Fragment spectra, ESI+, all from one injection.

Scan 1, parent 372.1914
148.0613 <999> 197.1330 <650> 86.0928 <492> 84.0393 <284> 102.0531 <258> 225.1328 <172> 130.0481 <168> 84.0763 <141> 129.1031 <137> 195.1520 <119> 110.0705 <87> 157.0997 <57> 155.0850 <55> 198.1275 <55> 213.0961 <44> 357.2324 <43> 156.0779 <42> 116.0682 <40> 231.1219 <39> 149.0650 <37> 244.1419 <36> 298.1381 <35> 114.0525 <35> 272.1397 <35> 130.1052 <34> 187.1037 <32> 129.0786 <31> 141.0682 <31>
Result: Small ions: 155.0850 C12H11+, 129.1031 C6H13N2O+. No formula scored well. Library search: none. RT 125 s.

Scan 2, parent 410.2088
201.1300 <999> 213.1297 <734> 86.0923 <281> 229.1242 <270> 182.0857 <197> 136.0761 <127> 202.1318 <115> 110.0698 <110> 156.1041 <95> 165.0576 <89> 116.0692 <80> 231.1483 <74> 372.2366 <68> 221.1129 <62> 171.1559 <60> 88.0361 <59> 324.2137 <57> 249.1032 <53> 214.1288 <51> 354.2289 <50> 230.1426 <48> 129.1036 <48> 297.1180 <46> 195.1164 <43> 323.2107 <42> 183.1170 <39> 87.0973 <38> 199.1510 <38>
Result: Small ions: 136.0761 C8H10NO+, 116.0692 C5H10NO2+. No formula scored well. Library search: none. RT 127 s.

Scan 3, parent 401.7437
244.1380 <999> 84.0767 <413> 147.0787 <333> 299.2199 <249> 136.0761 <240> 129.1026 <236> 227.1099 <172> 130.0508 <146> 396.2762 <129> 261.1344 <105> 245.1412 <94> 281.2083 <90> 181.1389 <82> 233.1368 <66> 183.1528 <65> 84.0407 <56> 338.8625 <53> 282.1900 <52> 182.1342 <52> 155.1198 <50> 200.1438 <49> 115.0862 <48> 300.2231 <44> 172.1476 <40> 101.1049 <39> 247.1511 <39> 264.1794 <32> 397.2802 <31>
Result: Small ions: 136.0761 C8H10NO+, 129.1026 C6H13N2O+. No formula scored well. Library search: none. RT 129 s.

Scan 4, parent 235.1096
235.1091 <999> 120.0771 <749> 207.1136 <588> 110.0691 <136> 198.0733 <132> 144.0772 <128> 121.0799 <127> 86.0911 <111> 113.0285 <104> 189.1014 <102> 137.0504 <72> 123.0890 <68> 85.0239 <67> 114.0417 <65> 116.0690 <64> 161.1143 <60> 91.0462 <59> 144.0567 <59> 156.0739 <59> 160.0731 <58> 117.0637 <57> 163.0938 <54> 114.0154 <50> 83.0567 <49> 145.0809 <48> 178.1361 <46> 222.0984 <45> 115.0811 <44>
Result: Losses from the precursor: CO to 207.1136. Formula candidates: C10H20O4P+ (40% of fragment height). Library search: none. RT 63 s.

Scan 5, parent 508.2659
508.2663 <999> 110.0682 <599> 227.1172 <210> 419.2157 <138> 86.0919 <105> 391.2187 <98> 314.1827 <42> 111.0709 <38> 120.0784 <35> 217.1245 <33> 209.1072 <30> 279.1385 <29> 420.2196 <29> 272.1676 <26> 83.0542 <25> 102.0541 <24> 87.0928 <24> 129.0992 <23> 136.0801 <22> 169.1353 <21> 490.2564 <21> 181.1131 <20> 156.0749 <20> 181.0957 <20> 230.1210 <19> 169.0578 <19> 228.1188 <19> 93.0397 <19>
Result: No formula scored well. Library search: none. RT 111 s.

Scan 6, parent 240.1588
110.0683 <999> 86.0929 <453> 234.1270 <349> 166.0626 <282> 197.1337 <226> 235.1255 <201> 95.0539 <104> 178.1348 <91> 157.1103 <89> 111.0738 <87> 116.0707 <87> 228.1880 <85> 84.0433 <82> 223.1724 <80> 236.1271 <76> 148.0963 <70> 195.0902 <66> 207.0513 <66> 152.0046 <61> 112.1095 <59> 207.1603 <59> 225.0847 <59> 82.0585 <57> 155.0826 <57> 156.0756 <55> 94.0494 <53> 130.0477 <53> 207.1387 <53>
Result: Ion formula probably C13H22NO3+. Much of the strong signal is not assigned to this ion. RT 117 s.

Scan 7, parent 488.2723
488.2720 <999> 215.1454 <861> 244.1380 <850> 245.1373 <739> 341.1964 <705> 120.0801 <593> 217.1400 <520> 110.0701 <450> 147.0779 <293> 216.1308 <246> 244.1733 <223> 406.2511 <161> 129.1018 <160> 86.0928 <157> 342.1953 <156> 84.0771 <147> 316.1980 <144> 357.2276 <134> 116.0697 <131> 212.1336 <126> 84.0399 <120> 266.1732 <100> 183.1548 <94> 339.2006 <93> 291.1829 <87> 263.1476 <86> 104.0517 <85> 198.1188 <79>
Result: Small ions: 120.0801 C8H10N+, 116.0697 C5H10NO2+. No formula scored well. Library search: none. RT 129 s.

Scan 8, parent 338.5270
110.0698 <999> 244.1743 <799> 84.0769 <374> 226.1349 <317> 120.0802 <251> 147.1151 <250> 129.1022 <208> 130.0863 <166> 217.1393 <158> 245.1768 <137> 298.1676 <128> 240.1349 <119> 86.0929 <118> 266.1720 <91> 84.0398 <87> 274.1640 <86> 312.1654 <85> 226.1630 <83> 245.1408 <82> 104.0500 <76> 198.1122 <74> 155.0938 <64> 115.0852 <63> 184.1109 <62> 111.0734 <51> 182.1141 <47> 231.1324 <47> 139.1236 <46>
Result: Small ions: 120.0802 C8H10N+, 115.0852 C5H11N2O+, 104.0500 C7H6N+. No formula scored well. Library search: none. RT 128 s.

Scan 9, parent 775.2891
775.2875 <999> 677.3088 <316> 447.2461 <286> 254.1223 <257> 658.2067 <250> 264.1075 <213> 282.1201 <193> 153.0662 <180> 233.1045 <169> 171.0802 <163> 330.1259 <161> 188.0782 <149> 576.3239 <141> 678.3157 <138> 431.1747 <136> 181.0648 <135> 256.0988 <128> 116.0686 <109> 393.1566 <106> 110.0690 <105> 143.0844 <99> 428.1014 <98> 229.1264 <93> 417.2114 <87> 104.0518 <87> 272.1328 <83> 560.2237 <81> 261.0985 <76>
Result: Losses from the precursor: H3PO4 to 677.3088. No formula scored well. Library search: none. RT 125 s.

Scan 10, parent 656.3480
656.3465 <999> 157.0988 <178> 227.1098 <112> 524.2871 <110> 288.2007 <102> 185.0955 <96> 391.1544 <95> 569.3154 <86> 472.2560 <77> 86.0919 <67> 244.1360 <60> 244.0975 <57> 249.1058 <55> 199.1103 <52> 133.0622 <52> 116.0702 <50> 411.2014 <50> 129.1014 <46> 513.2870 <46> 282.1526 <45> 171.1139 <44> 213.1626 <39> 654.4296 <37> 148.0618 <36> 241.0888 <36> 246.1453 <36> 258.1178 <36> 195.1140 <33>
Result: Small ions: 116.0702 C5H10NO2+. No formula scored well. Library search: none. RT 117 s.

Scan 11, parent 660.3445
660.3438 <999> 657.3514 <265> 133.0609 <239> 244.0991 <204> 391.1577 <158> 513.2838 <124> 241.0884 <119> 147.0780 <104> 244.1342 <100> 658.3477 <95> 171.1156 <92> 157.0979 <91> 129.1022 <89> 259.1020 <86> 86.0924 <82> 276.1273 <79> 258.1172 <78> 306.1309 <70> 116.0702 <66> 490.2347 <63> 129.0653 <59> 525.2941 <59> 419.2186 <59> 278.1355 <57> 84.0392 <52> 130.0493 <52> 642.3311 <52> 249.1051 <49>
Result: Losses from the precursor: H2O to 642.3311. Small ions: 130.0493 C5H8NO3+, 116.0702 C5H10NO2+. No formula scored well. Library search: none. RT 122 s.

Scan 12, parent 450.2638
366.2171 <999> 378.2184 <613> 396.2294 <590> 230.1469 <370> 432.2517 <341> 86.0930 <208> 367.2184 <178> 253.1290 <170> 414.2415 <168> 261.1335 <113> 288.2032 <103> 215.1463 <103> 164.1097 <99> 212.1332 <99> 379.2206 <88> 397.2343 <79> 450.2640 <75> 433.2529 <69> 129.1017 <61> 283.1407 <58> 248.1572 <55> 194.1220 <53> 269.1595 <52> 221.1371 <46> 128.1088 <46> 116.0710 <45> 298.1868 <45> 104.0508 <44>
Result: Ion formula probably C28H36NO4+. RT 128 s.
Peak assignments: 116.0710: C5H10NO2+; 253.1290: C13H19NO4+•; 261.1335: C15H19NO3+•; 366.2171: C24H30O3+•; 378.2184: C28H28N+ loss of H8O4; 396.2294: C28H30NO+ loss of 3 H2O; 414.2415: C28H32NO2+ loss of 2 H2O; 432.2517: C28H34NO3+ loss of H2O; 450.2640: precursor

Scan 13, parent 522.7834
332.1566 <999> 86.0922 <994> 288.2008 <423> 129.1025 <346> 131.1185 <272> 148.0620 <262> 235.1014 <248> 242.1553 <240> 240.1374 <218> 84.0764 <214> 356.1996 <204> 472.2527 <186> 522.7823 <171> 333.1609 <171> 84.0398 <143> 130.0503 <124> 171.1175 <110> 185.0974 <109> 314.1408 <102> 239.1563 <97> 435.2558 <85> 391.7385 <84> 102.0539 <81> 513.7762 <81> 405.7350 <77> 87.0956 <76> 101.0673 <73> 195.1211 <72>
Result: Small ions: 171.1175 C13H15+, 131.1185 C6H15N2O+, 129.1025 C6H13N2O+, 102.0539 C4H8NO2+. No formula scored well. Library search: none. RT 120 s.

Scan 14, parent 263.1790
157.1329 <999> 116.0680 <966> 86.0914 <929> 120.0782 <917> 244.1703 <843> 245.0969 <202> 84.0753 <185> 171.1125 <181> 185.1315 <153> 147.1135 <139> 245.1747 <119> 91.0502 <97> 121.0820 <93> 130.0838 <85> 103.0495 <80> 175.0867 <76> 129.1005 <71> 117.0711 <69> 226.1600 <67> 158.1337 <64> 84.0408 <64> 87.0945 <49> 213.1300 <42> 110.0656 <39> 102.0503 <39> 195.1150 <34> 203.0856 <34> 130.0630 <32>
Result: Losses from the precursor: C6H6 to 185.1315. Small ions: 103.0495 C3H7N2O2+. No formula scored well. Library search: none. RT 107 s.

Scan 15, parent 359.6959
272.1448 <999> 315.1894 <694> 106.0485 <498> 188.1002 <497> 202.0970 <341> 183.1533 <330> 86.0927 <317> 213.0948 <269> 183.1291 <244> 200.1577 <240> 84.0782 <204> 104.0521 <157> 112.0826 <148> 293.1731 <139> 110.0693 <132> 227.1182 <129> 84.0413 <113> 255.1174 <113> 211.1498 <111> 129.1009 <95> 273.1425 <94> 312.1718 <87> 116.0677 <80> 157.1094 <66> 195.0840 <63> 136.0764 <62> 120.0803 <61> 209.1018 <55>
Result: Small ions: 136.0764 C8H10NO+, 120.0803 C8H10N+, 106.0485 C3H8NO3+. No formula scored well. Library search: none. RT 127 s.

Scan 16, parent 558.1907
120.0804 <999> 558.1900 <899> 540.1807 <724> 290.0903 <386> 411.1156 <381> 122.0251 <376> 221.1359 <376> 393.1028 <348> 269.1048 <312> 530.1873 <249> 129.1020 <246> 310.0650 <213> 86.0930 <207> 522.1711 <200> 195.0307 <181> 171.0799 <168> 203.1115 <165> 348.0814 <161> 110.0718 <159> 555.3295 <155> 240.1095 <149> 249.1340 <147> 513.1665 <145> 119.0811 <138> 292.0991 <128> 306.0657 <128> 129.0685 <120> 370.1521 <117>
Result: Losses from the precursor: H2O to 540.1807, 2 H2O to 522.1711, CH3NO to 513.1665. Small ions: 120.0804 C8H10N+. No formula scored well. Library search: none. RT 124 s.

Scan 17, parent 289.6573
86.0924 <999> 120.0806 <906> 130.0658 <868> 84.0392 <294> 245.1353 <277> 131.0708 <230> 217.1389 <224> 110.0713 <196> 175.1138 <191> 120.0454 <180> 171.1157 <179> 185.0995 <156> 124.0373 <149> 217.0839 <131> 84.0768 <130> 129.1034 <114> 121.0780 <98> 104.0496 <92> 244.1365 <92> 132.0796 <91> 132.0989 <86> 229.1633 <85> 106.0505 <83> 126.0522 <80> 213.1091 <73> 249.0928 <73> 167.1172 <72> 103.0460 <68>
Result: No formula scored well. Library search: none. RT 125 s.

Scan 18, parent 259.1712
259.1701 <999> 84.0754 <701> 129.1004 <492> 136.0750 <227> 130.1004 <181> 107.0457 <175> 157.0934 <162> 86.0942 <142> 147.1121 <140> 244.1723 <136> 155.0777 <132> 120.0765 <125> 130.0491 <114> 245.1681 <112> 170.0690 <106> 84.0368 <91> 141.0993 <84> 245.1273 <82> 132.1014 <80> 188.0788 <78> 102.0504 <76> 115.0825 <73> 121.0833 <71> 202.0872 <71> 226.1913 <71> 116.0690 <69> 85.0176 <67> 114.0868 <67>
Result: No formula scored well. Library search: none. RT 109 s.

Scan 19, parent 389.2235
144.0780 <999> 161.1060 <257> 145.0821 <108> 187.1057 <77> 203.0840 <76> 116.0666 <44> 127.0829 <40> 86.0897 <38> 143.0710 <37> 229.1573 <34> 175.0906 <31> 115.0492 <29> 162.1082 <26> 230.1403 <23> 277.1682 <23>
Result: Ion formula probably C25H29N2O2+. Much of the strong signal is not assigned to this ion. RT 56 s.

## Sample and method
Source given for the study: Homo sapiens
Acquired on: maXis
Preparation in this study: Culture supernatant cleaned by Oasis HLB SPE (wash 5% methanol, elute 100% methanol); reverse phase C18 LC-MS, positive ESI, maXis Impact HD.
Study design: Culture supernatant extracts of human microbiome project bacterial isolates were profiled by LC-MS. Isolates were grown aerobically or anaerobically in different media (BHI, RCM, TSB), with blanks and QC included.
This injection: extract: SPE, 100% methanol elution; strain: Staphylococcus epidermidis NIH05001; setting: aerobic; method: C18 reverse phase, positive ESI, maXis Impact HD; medium: tryptic soy broth; material: culture supernatant
Data set: HMP cultures full set
Keywords: bacteria, cultures, gut
